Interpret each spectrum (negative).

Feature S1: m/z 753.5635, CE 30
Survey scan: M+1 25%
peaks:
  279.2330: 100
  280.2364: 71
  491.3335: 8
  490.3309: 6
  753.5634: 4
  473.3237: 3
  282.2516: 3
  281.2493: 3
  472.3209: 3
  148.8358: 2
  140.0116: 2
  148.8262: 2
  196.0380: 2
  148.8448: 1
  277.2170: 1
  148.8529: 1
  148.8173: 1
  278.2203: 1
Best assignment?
Tentatively the lipid PE O-38:4 (C43H80NO7P, [M-H]-). What was isolated is the M+1 isotope of that ion. Confidence 0.50. Elutes at 11.9 min.

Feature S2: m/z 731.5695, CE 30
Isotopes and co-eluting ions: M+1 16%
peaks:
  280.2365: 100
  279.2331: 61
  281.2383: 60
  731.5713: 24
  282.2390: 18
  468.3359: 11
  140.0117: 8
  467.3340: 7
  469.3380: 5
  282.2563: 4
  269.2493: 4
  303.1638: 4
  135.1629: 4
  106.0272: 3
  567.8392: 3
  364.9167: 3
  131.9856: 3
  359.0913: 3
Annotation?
Tentative composition C40H80N2O7P-. A better scan would help confirm this. Elutes at 12.1 min.

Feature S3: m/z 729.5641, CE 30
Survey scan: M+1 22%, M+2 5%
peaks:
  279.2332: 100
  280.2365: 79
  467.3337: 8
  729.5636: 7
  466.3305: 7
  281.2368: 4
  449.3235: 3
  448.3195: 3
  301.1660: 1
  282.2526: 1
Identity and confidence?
Likely the lipid PE O-36:2 (C41H80NO7P, [M-H]-). What was isolated is the M+1 isotope of that ion. Confidence 0.83. Elutes at 12.0 min.

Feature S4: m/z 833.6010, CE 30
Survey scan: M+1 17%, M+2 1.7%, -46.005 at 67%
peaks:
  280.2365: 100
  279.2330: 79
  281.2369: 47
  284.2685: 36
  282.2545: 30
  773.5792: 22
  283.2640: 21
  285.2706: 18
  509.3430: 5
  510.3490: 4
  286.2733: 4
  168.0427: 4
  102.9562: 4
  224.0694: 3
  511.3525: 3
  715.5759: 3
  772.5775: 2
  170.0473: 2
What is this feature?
Tentative composition C44H86N2O10P-. Another ion of the same compound would help confirm this. Confidence 0.81. Elutes at 12.0 min.
Peak formulas, by exact mass: m/z 168.0427 C4H11NO4P- | m/z 279.2330 C18H31O2- | m/z 283.2640 C18H35O2- | m/z 773.5792 C42H82N2O8P-

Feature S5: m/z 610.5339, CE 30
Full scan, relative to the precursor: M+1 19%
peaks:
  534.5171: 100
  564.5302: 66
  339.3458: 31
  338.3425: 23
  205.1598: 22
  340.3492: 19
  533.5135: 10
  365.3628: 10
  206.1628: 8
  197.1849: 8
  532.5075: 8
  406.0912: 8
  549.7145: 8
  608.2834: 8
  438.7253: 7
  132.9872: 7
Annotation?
Tentative composition C37H70NO5-. What was isolated is the M+2 isotope of that ion. Elutes at 11.9 min.

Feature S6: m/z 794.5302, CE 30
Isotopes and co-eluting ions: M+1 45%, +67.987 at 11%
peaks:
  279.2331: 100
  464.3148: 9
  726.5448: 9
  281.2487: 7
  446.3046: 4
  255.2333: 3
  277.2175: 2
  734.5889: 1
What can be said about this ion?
Likely the lipid PE O-36:3 (C41H78NO7P, [M-H+HCOONa]-). Another ion of the same compound would help confirm this. Confidence 0.83. Elutes at 11.9 min.
Peak formulas, by exact mass: m/z 279.2331 C18H31O2- | m/z 281.2487 C18H33O2-

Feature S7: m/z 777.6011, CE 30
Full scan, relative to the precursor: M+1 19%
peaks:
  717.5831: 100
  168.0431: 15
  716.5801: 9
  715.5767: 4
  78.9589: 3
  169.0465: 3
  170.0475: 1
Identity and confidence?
Tentative composition C42H84N2O8P-. What was isolated is the M+2 isotope of that ion. Confidence 0.52. Elutes at 11.9 min.

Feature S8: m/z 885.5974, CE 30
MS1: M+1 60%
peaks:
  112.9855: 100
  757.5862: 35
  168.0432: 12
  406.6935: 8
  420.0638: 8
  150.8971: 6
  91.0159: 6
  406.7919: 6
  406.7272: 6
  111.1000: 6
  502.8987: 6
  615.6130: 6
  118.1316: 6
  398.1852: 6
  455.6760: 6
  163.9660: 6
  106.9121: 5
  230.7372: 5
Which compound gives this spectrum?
Tentative composition C45H87N2NaO11P-. Another ion of the same compound would help confirm this. Confidence 0.78. Elutes at 11.9 min.
Peak formulas, by exact mass: m/z 112.9855 C2H2NaO4-

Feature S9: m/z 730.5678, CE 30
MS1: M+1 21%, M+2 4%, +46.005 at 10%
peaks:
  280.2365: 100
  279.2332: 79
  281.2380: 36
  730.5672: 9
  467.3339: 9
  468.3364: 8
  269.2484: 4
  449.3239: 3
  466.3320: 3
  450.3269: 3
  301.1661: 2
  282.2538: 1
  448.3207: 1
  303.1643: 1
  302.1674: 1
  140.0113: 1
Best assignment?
Tentative composition C41H79NO7P-. What was isolated is the M+2 isotope of that ion. Confidence 0.64. Elutes at 12.1 min.

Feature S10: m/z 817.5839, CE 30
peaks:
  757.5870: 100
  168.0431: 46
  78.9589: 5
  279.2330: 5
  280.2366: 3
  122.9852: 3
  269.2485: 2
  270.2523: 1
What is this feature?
Tentative composition C44H83NO10P-. What was isolated is the M+1 isotope of that ion. The spectrum may be mixed. Elutes at 11.9 min.

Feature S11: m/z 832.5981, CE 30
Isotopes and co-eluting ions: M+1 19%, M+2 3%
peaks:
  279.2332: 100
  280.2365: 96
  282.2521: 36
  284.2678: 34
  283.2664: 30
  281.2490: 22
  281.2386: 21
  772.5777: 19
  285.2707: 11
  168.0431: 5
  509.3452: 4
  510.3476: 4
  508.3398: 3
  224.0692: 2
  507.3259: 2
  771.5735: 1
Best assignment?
Ion formula C45H85NO10P-; adduct and structure open. What was isolated is the M+2 isotope of that ion. Elutes at 12.0 min.

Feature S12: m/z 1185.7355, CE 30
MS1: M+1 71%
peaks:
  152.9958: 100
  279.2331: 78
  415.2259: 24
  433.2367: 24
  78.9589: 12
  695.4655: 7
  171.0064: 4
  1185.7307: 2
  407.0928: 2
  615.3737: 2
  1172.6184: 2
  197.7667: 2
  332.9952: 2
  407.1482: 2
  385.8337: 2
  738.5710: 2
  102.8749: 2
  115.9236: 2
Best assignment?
C63H111O16P2-; most likely C63H112O16P2 as [M-H]-. No structure assigned. Likely class: Glycerophospholipids. Confidence 0.74. Elutes at 11.9 min.
Peak formulas, by exact mass: m/z 78.9589 O3P- | m/z 152.9958 C3H6O5P- | m/z 279.2331 C18H31O2- | m/z 1185.7307 C63H111O16P2- precursor
Candidates for C63H112O16P2 [M-H]-, with the chance of each: CCCCCC=CCC=CCCCCCCCC(=O)OCC(O)COP(=O)(O)OCC(O)COP(=O)(O)OCC(COC(=O)CCCCCCCC=CCC=CCCCCC)OC(=O)CCCCCCCC=CCC=CCCCCC 0.43 | 1,2,2'-trilinoleoyl-,1'-monolysocardiolipin, CCCCCC=CCC=CCCCCCCCC(=O)OCC(COP(=O)(O)OCC(O)COP(=O)(O)OCC(CO)OC(=O)CCCCCCCC=CCC=CCCCCC)OC(=O)CCCCCCCC=CCC=CCCCCC 0.15 | other 0.42

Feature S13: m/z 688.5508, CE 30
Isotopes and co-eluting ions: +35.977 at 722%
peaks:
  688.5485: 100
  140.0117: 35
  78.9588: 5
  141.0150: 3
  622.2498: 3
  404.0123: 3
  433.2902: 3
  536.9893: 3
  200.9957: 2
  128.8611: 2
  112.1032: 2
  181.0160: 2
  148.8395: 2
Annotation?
Likely the lipid PE-Cer 36:1;O2 (C38H77N2O6P, [M-H]-). What was isolated is the M+1 isotope of that ion. Confidence 0.83. Elutes at 11.9 min.

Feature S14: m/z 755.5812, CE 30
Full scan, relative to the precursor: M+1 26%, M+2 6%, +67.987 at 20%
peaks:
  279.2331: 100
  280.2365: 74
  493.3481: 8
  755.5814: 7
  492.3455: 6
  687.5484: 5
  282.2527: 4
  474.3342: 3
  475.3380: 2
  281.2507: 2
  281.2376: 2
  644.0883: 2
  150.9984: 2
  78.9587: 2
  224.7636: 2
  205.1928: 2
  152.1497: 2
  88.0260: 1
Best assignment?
Tentatively the lipid PE O-38:3 (C43H82NO7P, [M-H]-). What was isolated is the M+1 isotope of that ion. Confidence 0.52. Elutes at 12.1 min.

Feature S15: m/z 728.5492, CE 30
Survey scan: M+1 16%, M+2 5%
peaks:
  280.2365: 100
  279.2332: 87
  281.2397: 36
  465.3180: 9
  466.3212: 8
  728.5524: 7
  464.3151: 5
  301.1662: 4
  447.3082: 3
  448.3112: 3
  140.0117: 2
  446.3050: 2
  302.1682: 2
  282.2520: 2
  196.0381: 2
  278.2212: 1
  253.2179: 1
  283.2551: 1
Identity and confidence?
Ion formula C41H77NO7P-; adduct and structure open. Likely class: Glycerophospholipids. What was isolated is the M+2 isotope of that ion. Confidence 0.92. Elutes at 12.0 min.

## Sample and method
Organism or sample type: Helicoverpa armigera
Instrument: Thermo Fusion Tribrid Orbitrap
Treatment: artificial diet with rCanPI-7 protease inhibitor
Method: negative mode
Material: whole larvae
Medium: artificial diet
Time: late response (48 h)
This injection: sample source: Late
Title: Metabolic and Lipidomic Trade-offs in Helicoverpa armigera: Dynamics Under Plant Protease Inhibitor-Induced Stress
